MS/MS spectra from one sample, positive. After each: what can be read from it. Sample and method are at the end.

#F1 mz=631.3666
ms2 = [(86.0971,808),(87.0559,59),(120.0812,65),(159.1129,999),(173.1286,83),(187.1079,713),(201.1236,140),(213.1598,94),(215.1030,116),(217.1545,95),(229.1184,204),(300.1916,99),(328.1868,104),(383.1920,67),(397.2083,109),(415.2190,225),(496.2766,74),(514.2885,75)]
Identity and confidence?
Likely formula C28H50N6O10 ([M+H]+, ion C28H51N6O10+). This scan alone may not settle the call. Estimated probability 0.72. Eluted at 297 s.
Peak assignments: 86.0971 C5H12N+; 87.0559 C3H7N2O+; 120.0812 C8H10N+; 159.1129 C7H15N2O2+; 173.1286 C8H17N2O2+; 187.1079 C8H15N2O3+; 201.1236 C9H17N2O3+; 213.1598 C11H21N2O2+; 215.1030 C9H15N2O4+; 217.1545 C10H21N2O3+; 229.1184 C10H17N2O4+; 300.1916 C14H26N3O4+; 328.1868 C15H26N3O5+; 415.2190 C18H31N4O7+; 496.2766 C23H38N5O7+; 514.2885 C23H40N5O8+

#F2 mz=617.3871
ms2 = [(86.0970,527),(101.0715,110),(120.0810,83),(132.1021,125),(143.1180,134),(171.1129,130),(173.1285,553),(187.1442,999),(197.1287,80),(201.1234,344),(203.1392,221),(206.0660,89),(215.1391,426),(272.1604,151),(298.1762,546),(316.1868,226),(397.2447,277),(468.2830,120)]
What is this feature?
Ion formula probably C28H53N6O9+. This spectrum alone may not be enough to confirm it. Estimated probability 0.75. Eluted at 297 s.
Peak assignments: 86.0970 C5H12N+; 101.0715 C4H9N2O+; 120.0810 C8H10N+; 132.1021 C6H14NO2+; 143.1180 C7H15N2O+; 171.1129 C8H15N2O2+; 173.1285 C8H17N2O2+; 187.1442 C9H19N2O2+; 197.1287 C10H17N2O2+; 201.1234 C9H17N2O3+; 203.1392 C9H19N2O3+; 206.0660 C7H12NO6+; 215.1391 C10H19N2O3+; 272.1604 C12H22N3O4+; 298.1762 C14H24N3O4+; 316.1868 C14H26N3O5+; 468.2830 C22H38N5O6+
Structure candidates for C28H52N6O9 [M+H]+, most likely first: CCC(=O)NCCCCCN(O)C(=O)CCC(=O)NCCCCCN(O)C(=O)CCC(=O)NCCCCCN(O)C(C)=O, p=0.36; none of these, p=0.64

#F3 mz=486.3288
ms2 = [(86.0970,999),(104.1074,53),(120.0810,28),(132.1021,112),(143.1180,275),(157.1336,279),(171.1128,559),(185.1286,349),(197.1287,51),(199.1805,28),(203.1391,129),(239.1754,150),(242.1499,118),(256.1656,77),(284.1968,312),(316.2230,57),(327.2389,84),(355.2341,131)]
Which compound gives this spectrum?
Likely formula C23H43N5O6 ([M+H]+, ion C23H44N5O6+). Estimated probability 0.81. Eluted at 298 s.
Peak assignments: 86.0970 C5H12N+; 104.1074 C5H14NO+; 132.1021 C6H14NO2+; 143.1180 C7H15N2O+; 157.1336 C8H17N2O+; 171.1128 C8H15N2O2+; 185.1286 C9H17N2O2+; 197.1287 C10H17N2O2+; 203.1391 C9H19N2O3+; 239.1754 C13H23N2O2+; 242.1499 C11H20N3O3+; 256.1656 C12H22N3O3+; 284.1968 C14H26N3O3+; 316.2230 C15H30N3O4+; 327.2389 C16H31N4O3+; 355.2341 C17H31N4O4+

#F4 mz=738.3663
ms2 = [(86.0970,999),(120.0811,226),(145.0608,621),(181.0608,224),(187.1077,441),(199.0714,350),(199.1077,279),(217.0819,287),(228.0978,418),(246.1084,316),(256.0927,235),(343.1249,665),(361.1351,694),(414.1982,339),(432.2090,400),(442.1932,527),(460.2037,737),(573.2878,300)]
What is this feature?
Small ions: 145.0608 C5H9N2O3+, 120.0811 C8H10N+, 86.0970 C5H12N+. Possible markers: 120.0811 (phenylalanine immonium), 86.0970 (leucine or isoleucine immonium). Formula: undetermined. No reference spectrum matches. Eluted at 301 s.

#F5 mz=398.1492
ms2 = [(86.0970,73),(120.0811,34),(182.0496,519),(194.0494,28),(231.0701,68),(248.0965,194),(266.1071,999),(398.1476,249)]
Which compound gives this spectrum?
[M+H]+ of C16H23N5O5S; best candidate, uncertain: 2-Methylthioribosyl-trans-zeatin, CSc1nc(NCC=C(C)CO)c2ncn(C3OC(CO)C(O)C3O)c2n1. Estimated probability 0.69. Eluted at 303 s.
Peak assignments: 86.0970 C5H12N+; 182.0496 C6H8N5S+; 231.0701 C11H11N4S+; 248.0965 C11H14N5S+; 266.1071 C11H16N5OS+; 398.1476 precursor
Structure candidates for C16H23N5O5S [M+H]+, most likely first: 2-Methylthioribosyl-trans-zeatin, CSc1nc(NCC=C(C)CO)c2ncn(C3OC(CO)C(O)C3O)c2n1, p=0.69; none of these, p=0.31

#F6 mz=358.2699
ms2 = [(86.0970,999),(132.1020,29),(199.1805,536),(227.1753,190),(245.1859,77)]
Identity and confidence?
Likely formula C18H35N3O4 ([M+H]+, ion C18H36N3O4+). Estimated probability 0.99. Eluted at 303 s.
Peak assignments: 86.0970 C5H12N+; 199.1805 C11H23N2O+; 227.1753 C12H23N2O2+; 245.1859 C12H25N2O3+
Structure candidates for C18H35N3O4 [M+H]+, most likely first: Leu-leu-leu, CC(C)CC(N)C(=O)NC(CC(C)C)C(=O)NC(CC(C)C)C(=O)O, p=0.15; Ile-Ile-Ile, CCC(C)C(N)C(=O)NC(C(=O)NC(C(=O)O)C(C)CC)C(C)CC, p=0.04; none of these, p=0.81

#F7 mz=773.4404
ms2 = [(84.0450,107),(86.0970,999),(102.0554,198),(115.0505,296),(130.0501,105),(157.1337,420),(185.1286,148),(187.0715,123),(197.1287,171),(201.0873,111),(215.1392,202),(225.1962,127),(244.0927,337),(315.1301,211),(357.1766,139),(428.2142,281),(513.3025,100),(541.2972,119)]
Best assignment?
Small ions: 157.1337 C8H17N2O+, 130.0501 C5H8NO3+, 115.0505 C4H7N2O2+, 102.0554 C4H8NO2+, 86.0970 C5H12N+, 84.0450 C4H6NO+. Possible markers: 86.0970 (leucine or isoleucine immonium). Formula: undetermined. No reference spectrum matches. Eluted at 303 s.

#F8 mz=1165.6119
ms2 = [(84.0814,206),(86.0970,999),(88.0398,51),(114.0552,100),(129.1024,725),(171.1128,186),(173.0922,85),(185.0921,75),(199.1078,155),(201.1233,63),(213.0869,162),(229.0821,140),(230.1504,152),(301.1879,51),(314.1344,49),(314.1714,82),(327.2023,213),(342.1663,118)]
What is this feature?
Small ions: 173.0922 C7H13N2O3+, 171.1128 C8H15N2O2+, 129.1024 C6H13N2O+, 114.0552 C5H8NO2+, 88.0398 C3H6NO2+, 86.0970 C5H12N+, 84.0814 C5H10N+. Possible markers: 86.0970 (leucine or isoleucine immonium), 84.0814 (lysine or pipecolate immonium). Formula: undetermined. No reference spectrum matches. Eluted at 304 s.

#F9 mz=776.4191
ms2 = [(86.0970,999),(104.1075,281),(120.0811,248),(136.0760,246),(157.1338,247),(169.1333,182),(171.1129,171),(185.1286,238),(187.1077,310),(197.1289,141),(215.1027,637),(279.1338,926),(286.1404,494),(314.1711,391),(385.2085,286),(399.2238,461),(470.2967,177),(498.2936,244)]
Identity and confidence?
Small ions: 171.1129 C8H15N2O2+, 169.1333 C9H17N2O+, 157.1338 C8H17N2O+, 136.0760 C8H10NO+, 120.0811 C8H10N+, 104.1075 C5H14NO+, 86.0970 C5H12N+. Possible markers: 136.0760 (tyrosine immonium), 120.0811 (phenylalanine immonium), 104.1075 (choline). Formula: undetermined. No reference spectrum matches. Eluted at 305 s.

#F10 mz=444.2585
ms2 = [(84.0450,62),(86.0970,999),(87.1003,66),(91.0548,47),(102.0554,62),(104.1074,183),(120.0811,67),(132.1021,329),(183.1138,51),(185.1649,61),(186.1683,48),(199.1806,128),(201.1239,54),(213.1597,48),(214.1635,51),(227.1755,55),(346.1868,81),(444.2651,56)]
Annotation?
Small ions: 132.1021 C6H14NO2+, 120.0811 C8H10N+, 104.1074 C5H14NO+, 102.0554 C4H8NO2+, 86.0970 C5H12N+, 84.0450 C4H6NO+. Possible markers: 104.1074 (choline), 86.0970 (leucine or isoleucine immonium). Formula: undetermined. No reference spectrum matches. Eluted at 306 s.

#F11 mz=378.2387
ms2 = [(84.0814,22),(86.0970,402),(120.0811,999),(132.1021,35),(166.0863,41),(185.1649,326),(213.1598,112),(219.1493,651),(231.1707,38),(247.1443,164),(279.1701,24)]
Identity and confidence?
Tentatively Ile-Val-Phe, CCC(C)C(N)C(=O)NC(C(=O)NC(Cc1ccccc1)C(=O)O)C(C)C or a related isomer (C20H31N3O4, [M+H]+). Likely class: Polypeptides. Estimated probability 0.52. Eluted at 306 s.
Peak assignments: 86.0970 C5H12N+; 120.0811 C8H10N+; 166.0863 C9H12NO2+; 185.1649 C10H21N2O+; 213.1598 C11H21N2O2+; 219.1493 C13H19N2O+; 247.1443 C14H19N2O2+
Structure candidates for C20H31N3O4 [M+H]+, most likely first: Ile-Val-Phe, CCC(C)C(N)C(=O)NC(C(=O)NC(Cc1ccccc1)C(=O)O)C(C)C, p=0.12; Leu-Val-Phe, CC(C)CC(N)C(=O)NC(C(=O)NC(Cc1ccccc1)C(=O)O)C(C)C, p=0.10; Val-Leu-Phe, CC(C)CC(NC(=O)C(N)C(C)C)C(=O)NC(Cc1ccccc1)C(=O)O, p=0.07; Val-Ile-Phe, CCC(C)C(NC(=O)C(N)C(C)C)C(=O)NC(Cc1ccccc1)C(=O)O, p=0.06; none of these, p=0.65

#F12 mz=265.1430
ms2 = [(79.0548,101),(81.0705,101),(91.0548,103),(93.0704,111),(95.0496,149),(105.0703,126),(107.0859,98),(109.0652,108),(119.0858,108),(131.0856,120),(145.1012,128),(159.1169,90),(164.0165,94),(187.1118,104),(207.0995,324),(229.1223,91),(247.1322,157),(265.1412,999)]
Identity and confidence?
Losses from the precursor: H2O to 247.1322, 2 H2O to 229.1223, C6H10O4 to 119.0858. Small ions: 159.1169 C12H15+, 119.0858 C9H11+, 109.0652 C7H9O+, 107.0859 C8H11+, 105.0703 C8H9+, 95.0496 C6H7O+, 93.0704 C7H9+, 91.0548 C7H7+, 81.0705 C6H9+, 79.0548 C6H7+. Possible markers: 91.0548 (benzyl or tropylium). Formula: undetermined. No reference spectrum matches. Eluted at 307 s.

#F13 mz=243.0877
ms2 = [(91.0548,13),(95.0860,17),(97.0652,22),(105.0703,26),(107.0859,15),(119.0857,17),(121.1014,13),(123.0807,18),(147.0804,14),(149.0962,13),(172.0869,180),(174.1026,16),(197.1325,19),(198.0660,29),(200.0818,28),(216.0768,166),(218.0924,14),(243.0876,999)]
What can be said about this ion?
Likely lumichrome, Cc1cc2nc3[nH]c(=O)[nH]c(=O)c3nc2cc1C (C12H10N4O2, [M+H]+). Likely class: Pteridines and derivatives. Estimated probability 0.74. Eluted at 312 s.
Peak assignments: 91.0548 C7H7+; 105.0703 C8H9+; 119.0857 C9H11+; 147.0804 C10H11O+; 172.0869 C10H10N3+; 198.0660 C11H8N3O+; 200.0818 C11H10N3O+; 216.0768 C11H10N3O2+; 243.0876 precursor
Structure candidates for C12H10N4O2 [M+H]+, most likely first: lumichrome, Cc1cc2nc3[nH]c(=O)[nH]c(=O)c3nc2cc1C, p=0.74; 8,9-dimethyl-1H-pyrimido[5,4-c]cinnoline-2,4-dione, Cc1cc2nnc3c(=O)[nH]c(=O)[nH]c3c2cc1C, p=0.05; none of these, p=0.21

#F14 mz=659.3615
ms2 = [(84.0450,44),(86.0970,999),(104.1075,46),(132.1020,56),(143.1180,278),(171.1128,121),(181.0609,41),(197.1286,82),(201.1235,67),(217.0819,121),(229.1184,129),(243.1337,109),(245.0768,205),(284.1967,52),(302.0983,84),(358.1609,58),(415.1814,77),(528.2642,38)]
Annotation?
Small ions: 171.1128 C8H15N2O2+, 143.1180 C7H15N2O+, 132.1020 C6H14NO2+, 86.0970 C5H12N+. Possible markers: 86.0970 (leucine or isoleucine immonium). Formula: undetermined. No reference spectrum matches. Eluted at 313 s.

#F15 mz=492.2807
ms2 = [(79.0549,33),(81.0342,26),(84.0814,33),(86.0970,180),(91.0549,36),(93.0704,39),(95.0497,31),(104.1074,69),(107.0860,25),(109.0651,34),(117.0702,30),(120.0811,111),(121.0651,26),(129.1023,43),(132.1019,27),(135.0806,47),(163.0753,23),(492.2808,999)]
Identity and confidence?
Small ions: 135.0806 C9H11O+, 132.1019 C6H14NO2+, 129.1023 C6H13N2O+, 121.0651 C8H9O+, 120.0811 C8H10N+, 117.0702 C9H9+, 109.0651 C7H9O+, 107.0860 C8H11+, 104.1074 C5H14NO+, 95.0497 C6H7O+, 93.0704 C7H9+, 91.0549 C7H7+, 86.0970 C5H12N+, 84.0814 C5H10N+, 79.0549 C6H7+. Possible markers: 120.0811 (phenylalanine immonium), 104.1074 (choline), 91.0549 (benzyl or tropylium). Formula: undetermined. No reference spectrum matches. Eluted at 314 s.

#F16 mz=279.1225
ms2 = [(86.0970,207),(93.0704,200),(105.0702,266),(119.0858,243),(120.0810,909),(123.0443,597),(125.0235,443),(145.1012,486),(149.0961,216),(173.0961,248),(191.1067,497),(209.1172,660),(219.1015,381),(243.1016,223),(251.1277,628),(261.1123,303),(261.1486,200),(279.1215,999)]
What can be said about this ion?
Losses from the precursor: H2O to 261.1123, CO to 251.1277, 2 H2O to 243.1016, C2H4O2 to 219.1015. Small ions: 149.0961 C10H13O+, 125.0235 C6H5O3+, 123.0443 C7H7O2+, 120.0810 C8H10N+, 119.0858 C9H11+, 105.0702 C8H9+, 93.0704 C7H9+, 86.0970 C5H12N+. Possible markers: 120.0810 (phenylalanine immonium), 86.0970 (leucine or isoleucine immonium). Formula: undetermined. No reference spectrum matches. Eluted at 315 s.

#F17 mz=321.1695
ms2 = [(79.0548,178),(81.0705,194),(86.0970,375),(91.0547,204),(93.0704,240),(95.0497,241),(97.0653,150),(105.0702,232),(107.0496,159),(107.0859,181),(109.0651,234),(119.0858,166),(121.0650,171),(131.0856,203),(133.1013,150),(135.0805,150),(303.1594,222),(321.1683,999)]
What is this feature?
Losses from the precursor: H2O to 303.1594. Small ions: 135.0805 C9H11O+, 121.0650 C8H9O+, 119.0858 C9H11+, 109.0651 C7H9O+, 107.0859 C8H11+, 107.0496 C7H7O+, 105.0702 C8H9+, 97.0653 C6H9O+, 95.0497 C6H7O+, 93.0704 C7H9+, 91.0547 C7H7+, 86.0970 C5H12N+, 81.0705 C6H9+, 79.0548 C6H7+. Possible markers: 91.0547 (benzyl or tropylium), 86.0970 (leucine or isoleucine immonium). Formula: undetermined. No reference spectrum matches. Eluted at 315 s.

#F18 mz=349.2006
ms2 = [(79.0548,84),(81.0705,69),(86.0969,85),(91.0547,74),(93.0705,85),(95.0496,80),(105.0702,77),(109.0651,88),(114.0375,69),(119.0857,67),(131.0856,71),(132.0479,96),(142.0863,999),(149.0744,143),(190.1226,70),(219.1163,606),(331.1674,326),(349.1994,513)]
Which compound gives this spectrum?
Ion formula probably C20H29O5+. Eluted at 318 s.

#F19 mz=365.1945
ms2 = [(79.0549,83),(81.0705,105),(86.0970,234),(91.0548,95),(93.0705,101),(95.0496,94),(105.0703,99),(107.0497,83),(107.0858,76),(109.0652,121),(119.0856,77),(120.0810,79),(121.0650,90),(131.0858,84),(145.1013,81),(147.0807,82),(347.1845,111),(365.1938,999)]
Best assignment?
Losses from the precursor: H2O to 347.1845. Small ions: 121.0650 C8H9O+, 120.0810 C8H10N+, 119.0856 C9H11+, 109.0652 C7H9O+, 107.0858 C8H11+, 107.0497 C7H7O+, 105.0703 C8H9+, 95.0496 C6H7O+, 93.0705 C7H9+, 91.0548 C7H7+, 86.0970 C5H12N+, 81.0705 C6H9+, 79.0549 C6H7+. Possible markers: 120.0810 (phenylalanine immonium), 91.0548 (benzyl or tropylium), 86.0970 (leucine or isoleucine immonium). Formula: undetermined. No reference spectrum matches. Eluted at 319 s.

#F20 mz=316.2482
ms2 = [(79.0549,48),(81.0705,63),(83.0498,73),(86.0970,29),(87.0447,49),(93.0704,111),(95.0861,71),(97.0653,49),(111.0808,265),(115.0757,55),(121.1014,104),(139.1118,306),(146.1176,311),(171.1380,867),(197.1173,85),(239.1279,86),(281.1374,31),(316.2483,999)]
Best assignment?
Ion formula probably C17H34NO4+. Estimated probability 0.86. Eluted at 319 s.
Peak assignments: 79.0549 C6H7+; 81.0705 C6H9+; 83.0498 C5H7O+; 87.0447 C4H7O2+; 93.0704 C7H9+; 95.0861 C7H11+; 97.0653 C6H9O+; 111.0808 C7H11O+; 115.0757 C6H11O2+; 139.1118 C9H15O+; 146.1176 C7H16NO2+; 171.1380 C10H19O2+; 316.2483 precursor

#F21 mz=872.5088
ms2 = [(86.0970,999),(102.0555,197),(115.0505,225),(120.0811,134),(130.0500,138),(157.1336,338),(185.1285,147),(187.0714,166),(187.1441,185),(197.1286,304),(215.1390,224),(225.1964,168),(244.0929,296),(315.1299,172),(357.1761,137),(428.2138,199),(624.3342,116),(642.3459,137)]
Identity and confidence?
Small ions: 157.1336 C8H17N2O+, 130.0500 C5H8NO3+, 120.0811 C8H10N+, 115.0505 C4H7N2O2+, 102.0555 C4H8NO2+, 86.0970 C5H12N+. Possible markers: 86.0970 (leucine or isoleucine immonium). Formula: undetermined. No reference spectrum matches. Eluted at 324 s.

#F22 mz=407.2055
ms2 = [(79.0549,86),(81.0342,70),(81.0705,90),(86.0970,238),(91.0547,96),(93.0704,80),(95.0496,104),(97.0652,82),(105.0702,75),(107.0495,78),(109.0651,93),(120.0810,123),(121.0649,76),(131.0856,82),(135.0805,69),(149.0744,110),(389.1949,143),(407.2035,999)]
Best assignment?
Losses from the precursor: H2O to 389.1949. Formula candidates: C21H26F3N4O+ (score 0.72, explains 90%). If right, neutral C21H25F3N4O, [M+H]+. Under C21H26F3N4O+: assigned ions: 389.1949 C21H24F3N4+, 135.0805 C9H11O+, 121.0649 C8H9O+, 120.0810 C8H10N+, 109.0651 C7H9O+, 107.0495 C7H7O+, 97.0652 C6H9O+, 95.0496 C6H7O+, 86.0970 C5H12N+, 81.0705 C6H9+, 81.0342 C5H5O+. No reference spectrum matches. Eluted at 324 s.

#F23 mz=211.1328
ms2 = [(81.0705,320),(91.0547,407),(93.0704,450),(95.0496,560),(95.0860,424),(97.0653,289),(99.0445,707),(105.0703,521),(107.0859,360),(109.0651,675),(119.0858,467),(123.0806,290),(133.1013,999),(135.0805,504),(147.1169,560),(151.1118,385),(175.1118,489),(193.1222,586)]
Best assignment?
Losses from the precursor: H2O to 193.1222, 2 H2O to 175.1118, C2H4O2 to 151.1118, CH2O2 + H2O to 147.1169. Small ions: 151.1118 C10H15O+, 147.1169 C11H15+, 135.0805 C9H11O+, 119.0858 C9H11+, 109.0651 C7H9O+, 107.0859 C8H11+, 105.0703 C8H9+, 99.0445 C5H7O2+, 97.0653 C6H9O+, 95.0860 C7H11+, 95.0496 C6H7O+, 93.0704 C7H9+, 91.0547 C7H7+, 81.0705 C6H9+. Possible markers: 91.0547 (benzyl or tropylium). Formula: undetermined. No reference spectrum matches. Eluted at 325 s.

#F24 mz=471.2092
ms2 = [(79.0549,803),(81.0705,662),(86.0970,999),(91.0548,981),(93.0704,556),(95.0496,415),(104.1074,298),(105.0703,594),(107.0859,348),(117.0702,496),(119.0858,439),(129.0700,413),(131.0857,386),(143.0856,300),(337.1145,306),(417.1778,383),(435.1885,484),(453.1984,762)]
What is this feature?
Losses from the precursor: H2O to 453.1984, 2 H2O to 435.1885, 3 H2O to 417.1778. Small ions: 143.0856 C11H11+, 129.0700 C10H9+, 119.0858 C9H11+, 117.0702 C9H9+, 107.0859 C8H11+, 105.0703 C8H9+, 104.1074 C5H14NO+, 95.0496 C6H7O+, 93.0704 C7H9+, 91.0548 C7H7+, 86.0970 C5H12N+. Possible markers: 104.1074 (choline), 91.0548 (benzyl or tropylium), 86.0970 (leucine or isoleucine immonium). Formula: undetermined. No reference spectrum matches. Eluted at 328 s.

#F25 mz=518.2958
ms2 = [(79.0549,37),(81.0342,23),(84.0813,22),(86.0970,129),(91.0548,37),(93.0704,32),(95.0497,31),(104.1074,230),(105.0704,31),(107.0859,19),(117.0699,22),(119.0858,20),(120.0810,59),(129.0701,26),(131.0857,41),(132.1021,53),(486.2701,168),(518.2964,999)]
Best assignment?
Losses from the precursor: CH4O to 486.2701. Formula candidates: C25H44NO10+ (score 0.83, explains 88%). Under C25H44NO10+: fragments: 486.2701 C24H40NO9+, 129.0701 C10H9+, 119.0858 C9H11+, 117.0699 C9H9+, 107.0859 C8H11+, 105.0704 C8H9+, 95.0497 C6H7O+, 93.0704 C7H9+, 91.0548 C7H7+, 81.0342 C5H5O+, 79.0549 C6H7+. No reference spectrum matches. Eluted at 330 s.

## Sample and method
Source given for the study: environmental samples
Acquired on: Q Exactive
This injection: extract: PPL solid-phase extraction; method: positive mode; setting: sea foam; material: seawater dissolved organic matter
Title: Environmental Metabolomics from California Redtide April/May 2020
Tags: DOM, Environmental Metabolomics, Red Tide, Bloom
